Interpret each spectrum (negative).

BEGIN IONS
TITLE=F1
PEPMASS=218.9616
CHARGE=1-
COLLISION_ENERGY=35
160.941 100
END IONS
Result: Composition C8H5Cl2O3-; not identified further. This scan alone may not settle the call. Some main peaks are unassigned, so the spectrum may be mixed. Retention time: 3046 s.

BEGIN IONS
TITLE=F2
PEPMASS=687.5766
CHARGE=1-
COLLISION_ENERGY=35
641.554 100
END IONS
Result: Likely inorganic or metal-containing ion. This scan alone may not settle the call. (p = 0.78). Retention time: 3047 s.

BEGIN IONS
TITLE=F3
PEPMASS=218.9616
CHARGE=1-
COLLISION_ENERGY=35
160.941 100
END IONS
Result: Composition C8H5Cl2O3-; not identified further. This scan alone may not settle the call. Some main peaks are unassigned, so the spectrum may be mixed. Retention time: 3048 s.

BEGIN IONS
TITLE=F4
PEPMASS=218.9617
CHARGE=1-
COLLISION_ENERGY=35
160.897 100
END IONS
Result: Best ion formula, uncertain: C8H5Cl2O3-. This scan alone may not settle the call. Some main peaks are unassigned, so the spectrum may be mixed. Retention time: 3050 s.

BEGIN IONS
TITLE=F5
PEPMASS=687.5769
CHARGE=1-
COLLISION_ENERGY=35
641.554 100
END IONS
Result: Likely inorganic or metal-containing ion. This scan alone may not settle the call. (p = 0.78). Retention time: 3050 s.

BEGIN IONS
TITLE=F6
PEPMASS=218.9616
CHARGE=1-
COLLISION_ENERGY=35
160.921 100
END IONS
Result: Composition C8H5Cl2O3-; not identified further. This scan alone may not settle the call. Some main peaks are unassigned, so the spectrum may be mixed. Retention time: 3051 s.

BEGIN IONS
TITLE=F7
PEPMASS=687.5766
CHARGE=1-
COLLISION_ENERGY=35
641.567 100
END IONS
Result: Likely inorganic or metal-containing ion. This scan alone may not settle the call. (p = 0.78). Retention time: 3052 s.

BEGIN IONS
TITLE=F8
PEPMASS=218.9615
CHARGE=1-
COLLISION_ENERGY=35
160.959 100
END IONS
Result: Tentatively 2,4-Dichlorophenoxyacetic acid, O=C(O)COc1ccc(Cl)cc1Cl (C8H6Cl2O3, [M-H]-). Some main peaks are unassigned, so the spectrum may be mixed. Retention time: 3053 s.

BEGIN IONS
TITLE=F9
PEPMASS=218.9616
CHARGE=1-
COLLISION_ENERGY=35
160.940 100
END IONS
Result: Composition C8H5Cl2O3-; not identified further. This scan alone may not settle the call. Some main peaks are unassigned, so the spectrum may be mixed. Retention time: 3055 s.

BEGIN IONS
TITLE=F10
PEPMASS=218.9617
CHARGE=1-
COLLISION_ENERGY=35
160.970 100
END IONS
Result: Best ion formula, uncertain: C8H5Cl2O3-. Some main peaks are unassigned, so the spectrum may be mixed. Retention time: 3057 s.

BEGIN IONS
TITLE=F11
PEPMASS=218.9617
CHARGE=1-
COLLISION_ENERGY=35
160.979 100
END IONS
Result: Best ion formula, uncertain: C8H5Cl2O3-. Some main peaks are unassigned, so the spectrum may be mixed. Retention time: 3058 s.

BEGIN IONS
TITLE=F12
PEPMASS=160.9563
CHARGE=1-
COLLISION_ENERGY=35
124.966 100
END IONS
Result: Best ion formula, uncertain: C6H3Cl2O-. May be an in-source fragment. Some main peaks are unassigned, so the spectrum may be mixed. Retention time: 3059 s.

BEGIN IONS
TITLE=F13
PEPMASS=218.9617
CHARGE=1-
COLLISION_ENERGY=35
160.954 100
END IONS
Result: Composition C8H5Cl2O3-; not identified further. Some main peaks are unassigned, so the spectrum may be mixed. Retention time: 3060 s.

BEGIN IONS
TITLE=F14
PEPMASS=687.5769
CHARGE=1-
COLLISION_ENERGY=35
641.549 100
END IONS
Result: Likely inorganic or metal-containing ion. This scan alone may not settle the call. (p = 0.78). Retention time: 3061 s.

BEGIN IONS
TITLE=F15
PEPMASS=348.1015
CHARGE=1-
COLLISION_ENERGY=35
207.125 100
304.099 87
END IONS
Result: Best ion formula, uncertain: C16H18N3O4S-. This scan alone may not settle the call. Retention time: 3061 s.

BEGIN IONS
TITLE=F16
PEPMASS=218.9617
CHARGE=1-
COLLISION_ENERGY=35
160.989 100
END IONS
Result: Best ion formula, uncertain: C8H5Cl2O3-. This scan alone may not settle the call. Some main peaks are unassigned, so the spectrum may be mixed. Retention time: 3062 s.

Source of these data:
Listed for the study as a whole: Jatropha curcas, blank sample
Mass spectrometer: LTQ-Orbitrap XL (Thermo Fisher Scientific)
Sample metadata: organism: Jatropha curcas; dev stage: stage 3; tissue: fruit; isolate: KDRI2022_SE15_JC0003
Study: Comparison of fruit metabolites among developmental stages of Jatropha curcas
